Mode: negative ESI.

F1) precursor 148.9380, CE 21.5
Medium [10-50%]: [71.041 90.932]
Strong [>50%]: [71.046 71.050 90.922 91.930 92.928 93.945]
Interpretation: Likely inorganic or metal-containing ion. Estimated probability 0.80. The spectrum may be mixed. Elutes at 997 s.

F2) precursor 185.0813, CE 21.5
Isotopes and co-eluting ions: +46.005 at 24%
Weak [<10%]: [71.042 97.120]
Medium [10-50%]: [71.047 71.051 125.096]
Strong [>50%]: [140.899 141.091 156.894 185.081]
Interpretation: Losses from the precursor: CO2 to 141.091. Elutes at 1009 s.

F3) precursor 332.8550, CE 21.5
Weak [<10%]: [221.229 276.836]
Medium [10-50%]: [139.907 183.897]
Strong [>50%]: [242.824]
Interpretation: Likely inorganic or metal-containing ion. Estimated probability 0.80. Elutes at 1046 s.

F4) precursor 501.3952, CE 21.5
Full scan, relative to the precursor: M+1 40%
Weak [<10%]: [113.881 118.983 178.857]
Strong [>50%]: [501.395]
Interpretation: Ion formula probably C32H53O4-. This scan alone may not settle the call. Elutes at 1051 s.

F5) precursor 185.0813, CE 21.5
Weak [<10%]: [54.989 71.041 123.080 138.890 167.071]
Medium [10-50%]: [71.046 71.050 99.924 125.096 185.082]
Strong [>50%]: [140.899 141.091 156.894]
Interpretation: Losses from the precursor: CO2 to 141.091. The spectrum may be mixed. Elutes at 1051 s.

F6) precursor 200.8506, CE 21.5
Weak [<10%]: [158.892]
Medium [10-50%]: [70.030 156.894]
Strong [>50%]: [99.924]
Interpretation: Likely inorganic or metal-containing ion. This scan alone may not settle the call. Estimated probability 0.70. The spectrum may be mixed. Elutes at 1057 s.

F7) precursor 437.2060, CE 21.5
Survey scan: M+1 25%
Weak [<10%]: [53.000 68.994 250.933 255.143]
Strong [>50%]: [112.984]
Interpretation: Ion formula probably C23H30N2NaO5-. Another ion of the same compound would help confirm this. Elutes at 1084 s.

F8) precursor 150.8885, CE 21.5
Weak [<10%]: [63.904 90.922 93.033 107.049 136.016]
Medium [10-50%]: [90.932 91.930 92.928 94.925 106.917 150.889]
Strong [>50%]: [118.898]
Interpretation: Likely inorganic or metal-containing ion. Estimated probability 0.80. The spectrum may be mixed. Elutes at 1089 s.

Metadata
Species: Solanum lycopersicum
Instrument: Thermo Q Exactive Plus Orbitrap
Study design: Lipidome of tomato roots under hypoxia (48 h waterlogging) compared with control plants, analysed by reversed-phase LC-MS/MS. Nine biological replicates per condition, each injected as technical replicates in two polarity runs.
Strain: Moneymaker
Method: C30 reversed phase, negative mode
Treatment: control (no waterlogging)
Extract: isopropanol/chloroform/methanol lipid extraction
Material: roots
Title: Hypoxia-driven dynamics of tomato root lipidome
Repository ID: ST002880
